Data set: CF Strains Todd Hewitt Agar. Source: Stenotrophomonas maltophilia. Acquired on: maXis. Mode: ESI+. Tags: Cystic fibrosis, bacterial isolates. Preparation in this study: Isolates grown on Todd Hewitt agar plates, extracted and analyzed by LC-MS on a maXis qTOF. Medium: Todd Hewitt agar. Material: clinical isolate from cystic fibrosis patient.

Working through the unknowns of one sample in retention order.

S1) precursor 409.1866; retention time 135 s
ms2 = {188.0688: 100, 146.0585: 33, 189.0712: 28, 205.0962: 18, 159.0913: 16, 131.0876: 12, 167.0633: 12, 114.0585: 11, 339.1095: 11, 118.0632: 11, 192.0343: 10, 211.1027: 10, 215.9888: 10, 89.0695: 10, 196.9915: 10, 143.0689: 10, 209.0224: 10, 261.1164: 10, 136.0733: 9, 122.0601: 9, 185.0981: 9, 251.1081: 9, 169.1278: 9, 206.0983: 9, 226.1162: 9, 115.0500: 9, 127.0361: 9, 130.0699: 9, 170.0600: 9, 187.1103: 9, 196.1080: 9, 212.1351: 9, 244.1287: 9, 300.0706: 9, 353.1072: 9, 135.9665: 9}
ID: C22H25N4O4+; most likely C22H24N4O4 as [M+H]+. No structure assigned. Estimated probability 0.80.
Peaks:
  89.0695 C3H9N2O+
  115.0500 C4H7N2O2+
  122.0601 C7H8NO+
  143.0689 C7H11O3+
  159.0913 C10H11N2+
  170.0600 C11H8NO+
  187.1103 C13H15O+
  196.1080 C9H14N3O2+
  205.0962 C11H13N2O2+
  226.1162 C10H16N3O3+ (C12H9NO lost)
  244.1287 C10H18N3O4+ (C12H7N lost)
  339.1095 C17H15N4O4+ (C5H10 lost)

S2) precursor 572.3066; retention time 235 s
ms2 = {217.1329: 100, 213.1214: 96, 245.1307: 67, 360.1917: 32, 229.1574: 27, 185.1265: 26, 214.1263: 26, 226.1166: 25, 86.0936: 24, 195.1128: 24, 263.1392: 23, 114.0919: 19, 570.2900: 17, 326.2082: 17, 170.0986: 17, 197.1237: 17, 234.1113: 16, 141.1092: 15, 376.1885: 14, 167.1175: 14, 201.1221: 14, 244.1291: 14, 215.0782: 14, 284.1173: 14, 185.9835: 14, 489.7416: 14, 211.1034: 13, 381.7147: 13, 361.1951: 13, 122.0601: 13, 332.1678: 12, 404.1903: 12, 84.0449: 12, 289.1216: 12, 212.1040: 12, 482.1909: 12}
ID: Fragments with one fitting formula: 114.0919 C6H12NO+, 84.0449 C4H6NO+. Formula: undetermined. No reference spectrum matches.

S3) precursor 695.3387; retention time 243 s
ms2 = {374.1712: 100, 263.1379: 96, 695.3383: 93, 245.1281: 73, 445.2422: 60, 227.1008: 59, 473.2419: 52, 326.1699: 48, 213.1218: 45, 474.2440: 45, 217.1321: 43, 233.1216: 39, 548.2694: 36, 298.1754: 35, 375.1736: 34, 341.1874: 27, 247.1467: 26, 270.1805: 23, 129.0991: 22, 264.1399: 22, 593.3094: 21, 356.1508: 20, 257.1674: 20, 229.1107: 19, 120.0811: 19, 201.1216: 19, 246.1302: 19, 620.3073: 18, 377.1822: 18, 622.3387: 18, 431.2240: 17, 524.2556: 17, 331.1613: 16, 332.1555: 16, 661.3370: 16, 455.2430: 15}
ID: Precursor loses C2H5NO2 to 620.3073. Fragments with one fitting formula: 120.0811 C8H10N+. Possible markers: 120.0811 (phenylalanine immonium). Formula: undetermined. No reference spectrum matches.
